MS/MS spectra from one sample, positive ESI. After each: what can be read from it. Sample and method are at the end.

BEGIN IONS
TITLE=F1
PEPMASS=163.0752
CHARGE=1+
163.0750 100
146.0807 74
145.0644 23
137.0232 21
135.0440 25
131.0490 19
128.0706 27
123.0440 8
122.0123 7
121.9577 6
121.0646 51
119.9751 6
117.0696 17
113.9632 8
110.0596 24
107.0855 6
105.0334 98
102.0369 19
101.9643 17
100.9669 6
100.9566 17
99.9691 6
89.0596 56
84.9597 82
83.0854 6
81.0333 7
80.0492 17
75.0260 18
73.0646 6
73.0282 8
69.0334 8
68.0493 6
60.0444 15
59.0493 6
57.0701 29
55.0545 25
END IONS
Ion formula C10H11O2+; adduct and structure open. Possibly formed in the source. tR 2.9 min.

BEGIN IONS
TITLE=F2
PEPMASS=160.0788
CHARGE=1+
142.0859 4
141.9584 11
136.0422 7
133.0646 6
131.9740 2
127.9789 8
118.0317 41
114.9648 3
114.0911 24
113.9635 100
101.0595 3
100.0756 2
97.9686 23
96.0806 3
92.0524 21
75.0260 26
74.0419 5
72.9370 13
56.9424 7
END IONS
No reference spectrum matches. No formula scored well. Mass differences fit C3H6 to 118.0317. By mass alone: 114.0911 C6H12NO+. tR 2.9 min.

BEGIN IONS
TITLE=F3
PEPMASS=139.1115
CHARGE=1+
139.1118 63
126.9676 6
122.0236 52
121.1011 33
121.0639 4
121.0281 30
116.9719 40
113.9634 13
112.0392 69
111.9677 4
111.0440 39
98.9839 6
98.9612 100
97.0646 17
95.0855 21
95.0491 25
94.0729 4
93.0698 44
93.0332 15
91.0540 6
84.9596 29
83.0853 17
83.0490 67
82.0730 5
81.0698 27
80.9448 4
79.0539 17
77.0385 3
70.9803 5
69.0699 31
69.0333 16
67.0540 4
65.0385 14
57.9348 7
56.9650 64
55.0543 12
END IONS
Ion formula C9H15O+; adduct and structure open. tR 2.9 min.

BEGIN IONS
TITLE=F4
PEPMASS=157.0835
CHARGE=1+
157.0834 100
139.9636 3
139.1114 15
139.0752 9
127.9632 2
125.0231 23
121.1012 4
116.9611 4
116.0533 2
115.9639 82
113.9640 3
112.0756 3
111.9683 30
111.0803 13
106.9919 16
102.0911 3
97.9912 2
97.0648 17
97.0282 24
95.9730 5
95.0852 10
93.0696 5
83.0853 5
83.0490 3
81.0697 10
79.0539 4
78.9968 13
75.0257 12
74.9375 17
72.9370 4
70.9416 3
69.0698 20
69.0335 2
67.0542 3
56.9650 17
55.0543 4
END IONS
Tentative composition C6H14NaO3+. A better scan would help confirm this. Some main peaks are unassigned, so the spectrum may be mixed. tR 2.9 min.

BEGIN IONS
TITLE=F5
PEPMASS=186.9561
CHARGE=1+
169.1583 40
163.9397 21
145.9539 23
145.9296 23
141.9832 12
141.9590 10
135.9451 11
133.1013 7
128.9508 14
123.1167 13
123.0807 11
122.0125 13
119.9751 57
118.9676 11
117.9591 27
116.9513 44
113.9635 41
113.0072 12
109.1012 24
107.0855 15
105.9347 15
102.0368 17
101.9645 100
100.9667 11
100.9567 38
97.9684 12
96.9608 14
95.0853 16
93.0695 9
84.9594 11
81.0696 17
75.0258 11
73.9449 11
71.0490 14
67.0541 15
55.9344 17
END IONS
Reads as inorganic or metal-containing ion. tR 2.9 min.

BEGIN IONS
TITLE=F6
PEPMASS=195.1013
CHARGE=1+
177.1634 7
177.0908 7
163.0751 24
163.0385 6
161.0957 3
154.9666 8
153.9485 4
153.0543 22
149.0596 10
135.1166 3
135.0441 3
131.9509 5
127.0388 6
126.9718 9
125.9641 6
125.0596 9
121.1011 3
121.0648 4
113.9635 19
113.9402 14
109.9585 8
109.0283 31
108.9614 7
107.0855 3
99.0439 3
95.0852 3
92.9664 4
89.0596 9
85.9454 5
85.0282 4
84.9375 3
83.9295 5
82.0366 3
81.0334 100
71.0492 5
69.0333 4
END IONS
Ion C11H15O3+, likely [M+H]+ of C11H14O3; structure open. tR 2.9 min.
Peaks:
  m/z 177.0908 C11H13O2+ loss of H2O
  m/z 163.0751 C10H11O2+ loss of CH4O
  m/z 153.0543 C8H9O3+ loss of C3H6
  m/z 149.0596 C9H9O2+ loss of C2H6O
  m/z 127.0388 C6H7O3+ loss of C5H8
  m/z 125.0596 C7H9O2+ loss of C4H6O
  m/z 109.0283 C6H5O2+ loss of C5H10O
  m/z 81.0334 C5H5O+ loss of C6H10O2
  m/z 71.0492 C4H7O+ loss of C7H8O2

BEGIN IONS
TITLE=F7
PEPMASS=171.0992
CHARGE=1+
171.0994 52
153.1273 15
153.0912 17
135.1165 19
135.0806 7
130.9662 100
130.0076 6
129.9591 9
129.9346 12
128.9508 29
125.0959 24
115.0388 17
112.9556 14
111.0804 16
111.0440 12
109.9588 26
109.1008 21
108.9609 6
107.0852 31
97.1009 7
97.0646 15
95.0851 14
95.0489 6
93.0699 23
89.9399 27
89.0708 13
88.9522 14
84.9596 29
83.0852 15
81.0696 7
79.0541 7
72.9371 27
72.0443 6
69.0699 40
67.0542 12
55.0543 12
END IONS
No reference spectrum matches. No formula scored well. By mass alone: 111.0440 C6H7O2+, 109.1008 C8H13+, 97.0646 C6H9O+, 95.0851 C7H11+, 95.0489 C6H7O+. tR 2.9 min.

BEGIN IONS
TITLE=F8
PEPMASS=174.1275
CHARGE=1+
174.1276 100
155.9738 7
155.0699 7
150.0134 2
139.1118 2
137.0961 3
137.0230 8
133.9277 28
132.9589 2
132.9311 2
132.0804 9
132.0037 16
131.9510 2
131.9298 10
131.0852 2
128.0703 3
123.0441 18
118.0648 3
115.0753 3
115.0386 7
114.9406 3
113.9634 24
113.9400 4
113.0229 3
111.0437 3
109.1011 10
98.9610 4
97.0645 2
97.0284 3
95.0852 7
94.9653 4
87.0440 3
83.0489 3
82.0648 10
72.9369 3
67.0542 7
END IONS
Tentative composition C12H16N+. The call may need more than this one scan. tR 2.9 min.

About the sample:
Listed for the study as a whole: Bacteria, Fungi
MS platform: Q Exactive Plus
Method: reverse phase LC-MS/MS, Q Exactive Plus
Material: wood shavings extract
Extract: 50% methanol soak
Study: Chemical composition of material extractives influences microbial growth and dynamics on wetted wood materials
